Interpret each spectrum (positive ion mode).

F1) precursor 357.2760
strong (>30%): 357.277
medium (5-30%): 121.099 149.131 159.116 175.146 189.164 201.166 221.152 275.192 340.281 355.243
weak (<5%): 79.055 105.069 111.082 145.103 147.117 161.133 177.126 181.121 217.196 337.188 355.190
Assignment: Ion formula C24H37O2+; adduct and structure open. A better scan would help confirm this. tR 337 s.

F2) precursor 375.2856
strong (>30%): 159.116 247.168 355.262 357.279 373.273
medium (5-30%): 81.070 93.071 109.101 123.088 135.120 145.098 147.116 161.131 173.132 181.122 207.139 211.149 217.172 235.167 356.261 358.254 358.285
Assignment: Ion formula C24H39O3+; adduct and structure open. A better scan would help confirm this. tR 338 s.

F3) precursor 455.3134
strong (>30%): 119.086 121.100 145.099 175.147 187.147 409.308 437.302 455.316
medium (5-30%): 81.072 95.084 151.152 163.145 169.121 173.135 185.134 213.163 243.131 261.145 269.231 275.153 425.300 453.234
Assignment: Ion formula C29H43O4+; adduct and structure open. A better scan would help confirm this. tR 339 s.

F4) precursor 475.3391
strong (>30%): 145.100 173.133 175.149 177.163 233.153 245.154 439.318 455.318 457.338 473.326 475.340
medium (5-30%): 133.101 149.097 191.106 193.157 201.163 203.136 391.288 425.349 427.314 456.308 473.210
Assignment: Ion formula C29H47O5+; adduct and structure open. A better scan would help confirm this. tR 335 s.

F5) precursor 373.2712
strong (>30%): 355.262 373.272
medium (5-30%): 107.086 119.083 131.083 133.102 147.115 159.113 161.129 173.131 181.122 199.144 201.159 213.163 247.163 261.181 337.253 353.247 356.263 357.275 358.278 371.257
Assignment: Ion formula probably C24H37O3+. tR 339 s.

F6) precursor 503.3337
strong (>30%): 485.323 [C30H45O5+ (loss of H2O)]
medium (5-30%): 119.084 [C9H11+] 121.102 [C9H13+] 145.105 147.117 [C11H15+] 161.132 [C12H17+] 182.105 187.139 191.138 221.153 [C14H21O2+] 225.160 247.171 [C16H23O2+] 387.129 411.280 421.322 433.310 439.312 467.316 [C30H43O4+ (loss of 2 H2O)] 486.329 487.334 501.312 503.332 [C30H47O6+ precursor]
Assignment: Ion formula C30H47O6+; adduct and structure open. A better scan would help confirm this. tR 338 s.
Candidates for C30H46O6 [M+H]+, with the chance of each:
  ilexgeninA, CC1CCC2(C(=O)O)CCC3(C)C(=CCC4C5(C)CCC(O)C(C)(C(=O)O)C5CCC43C)C2C1(C)O 0.19
  1-Hydroxy-2-oxopomolic acid, CC1CCC2(C(=O)O)CCC3(C)C(=CCC4C5(C)C(O)C(=O)C(O)C(C)(C)C5CCC43C)C2C1(C)O 0.04
  other 0.77

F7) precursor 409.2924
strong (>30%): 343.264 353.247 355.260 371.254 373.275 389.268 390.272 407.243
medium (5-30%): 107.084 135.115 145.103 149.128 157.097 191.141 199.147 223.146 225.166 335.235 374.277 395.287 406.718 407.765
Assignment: Ion formula probably C24H41O5+. tR 335 s.

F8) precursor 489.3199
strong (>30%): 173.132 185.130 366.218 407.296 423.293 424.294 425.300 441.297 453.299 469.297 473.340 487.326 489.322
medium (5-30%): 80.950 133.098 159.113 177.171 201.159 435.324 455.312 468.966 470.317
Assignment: Ion formula probably C29H45O6+. Some main peaks are unassigned, so the spectrum may be mixed. tR 336 s.

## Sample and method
Organism or sample type: Mus musculus
Instrument: maXis
Study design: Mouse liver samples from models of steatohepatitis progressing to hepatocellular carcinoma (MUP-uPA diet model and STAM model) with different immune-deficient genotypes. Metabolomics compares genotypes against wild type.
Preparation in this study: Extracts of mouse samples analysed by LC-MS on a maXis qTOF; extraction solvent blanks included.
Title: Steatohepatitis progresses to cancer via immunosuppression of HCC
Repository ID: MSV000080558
